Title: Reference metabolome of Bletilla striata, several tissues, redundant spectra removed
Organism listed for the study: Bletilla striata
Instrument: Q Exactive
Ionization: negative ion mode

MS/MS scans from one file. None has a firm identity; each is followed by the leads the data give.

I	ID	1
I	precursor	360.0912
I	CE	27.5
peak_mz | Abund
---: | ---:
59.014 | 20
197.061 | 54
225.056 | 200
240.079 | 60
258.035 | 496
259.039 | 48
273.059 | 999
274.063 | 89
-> C18H18NO5S-; most likely C18H19NO5S as [M-H]-. No structure assigned.
Peaks:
- 197.061 C13H9O2- loss of C5H9NO3S
- 225.056 C14H9O3- loss of C4H9NO2S
- 273.059 C15H13O3S- loss of C3H5NO2

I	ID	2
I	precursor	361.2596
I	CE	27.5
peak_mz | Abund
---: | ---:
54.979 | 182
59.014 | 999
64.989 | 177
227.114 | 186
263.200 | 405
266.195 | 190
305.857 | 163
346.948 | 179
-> Composition C19H37O6-; not identified further.

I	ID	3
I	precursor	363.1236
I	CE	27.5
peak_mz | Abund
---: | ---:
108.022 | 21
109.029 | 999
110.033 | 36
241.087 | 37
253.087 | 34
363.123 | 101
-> Tentative composition C22H19O5-.
Peaks:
- 109.029 C6H5O2-
- 363.123 C22H19O5- (precursor)

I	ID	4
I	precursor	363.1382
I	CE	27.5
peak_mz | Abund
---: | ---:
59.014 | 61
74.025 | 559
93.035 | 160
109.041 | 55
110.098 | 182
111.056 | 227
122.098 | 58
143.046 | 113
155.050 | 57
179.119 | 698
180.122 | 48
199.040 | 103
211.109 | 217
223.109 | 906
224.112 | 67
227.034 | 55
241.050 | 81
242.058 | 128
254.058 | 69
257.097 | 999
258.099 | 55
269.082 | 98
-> Small ions: 143.046 C5H7N2O3-, 122.098 C8H12N-, 111.056 C5H7N2O-, 110.098 C7H12N-, 109.041 C5H5N2O-, 93.035 C6H5O-, 74.025 C2H4NO2-, 59.014 C2H3O2-. No formula scored well. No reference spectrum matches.

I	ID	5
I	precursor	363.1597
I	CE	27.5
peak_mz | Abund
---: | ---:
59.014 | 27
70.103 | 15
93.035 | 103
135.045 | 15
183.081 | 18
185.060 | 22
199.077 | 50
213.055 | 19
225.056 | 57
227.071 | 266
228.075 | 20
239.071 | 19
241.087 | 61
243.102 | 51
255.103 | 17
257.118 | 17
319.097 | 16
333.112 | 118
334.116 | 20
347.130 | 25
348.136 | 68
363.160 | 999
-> Tentatively COc1cccc(CCc2cc(O)cc(OC)c2Cc2ccc(O)cc2)c1 or a related isomer (C23H24O4, [M-H]-).
Peaks:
- 59.014 C2H3O2-
- 93.035 C6H5O-
- 135.045 C8H7O2-
- 183.081 C13H11O- loss of C10H12O3
- 185.060 C12H9O2- loss of C11H14O2
- 199.077 C13H11O2- loss of C10H12O2
- 213.055 C13H9O3- loss of C10H14O
- 225.056 C14H9O3- loss of C9H14O
- 227.071 C14H11O3- loss of C9H12O
- 255.103 C16H15O3- loss of C7H8O
- 347.130 C22H19O4- loss of CH4
- 363.160 C23H23O4- (precursor)

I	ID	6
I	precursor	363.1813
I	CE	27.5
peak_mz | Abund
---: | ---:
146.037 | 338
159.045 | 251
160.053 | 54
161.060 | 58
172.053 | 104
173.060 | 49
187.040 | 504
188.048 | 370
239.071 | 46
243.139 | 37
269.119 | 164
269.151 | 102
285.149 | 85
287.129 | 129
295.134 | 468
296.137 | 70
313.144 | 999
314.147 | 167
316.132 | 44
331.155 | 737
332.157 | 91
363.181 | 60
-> C20H27O6-; most likely C20H28O6 as [M-H]-. No structure assigned.

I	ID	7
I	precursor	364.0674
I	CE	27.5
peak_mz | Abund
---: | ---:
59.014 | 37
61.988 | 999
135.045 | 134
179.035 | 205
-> No formula scored well. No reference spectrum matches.

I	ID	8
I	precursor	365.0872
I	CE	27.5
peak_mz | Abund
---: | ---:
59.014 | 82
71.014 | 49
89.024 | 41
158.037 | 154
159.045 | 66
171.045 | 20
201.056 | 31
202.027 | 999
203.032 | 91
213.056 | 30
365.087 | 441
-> Tentatively O=C(O)c1cc(OC2OC(CO)C(O)C(O)C2O)c2ccccc2c1O or a related isomer (C17H18O9, [M-H]-).
Peaks:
- 59.014 C2H3O2-
- 71.014 C3H3O2-
- 89.024 C3H5O3-
- 158.037 C10H6O2-•
- 159.045 C10H7O2-
- 202.027 C11H6O4-•
- 365.087 C17H17O9- (precursor)
Candidates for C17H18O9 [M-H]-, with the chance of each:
- O=C(O)c1cc(OC2OC(CO)C(O)C(O)C2O)c2ccccc2c1O, p=0.39
- other, p=0.61
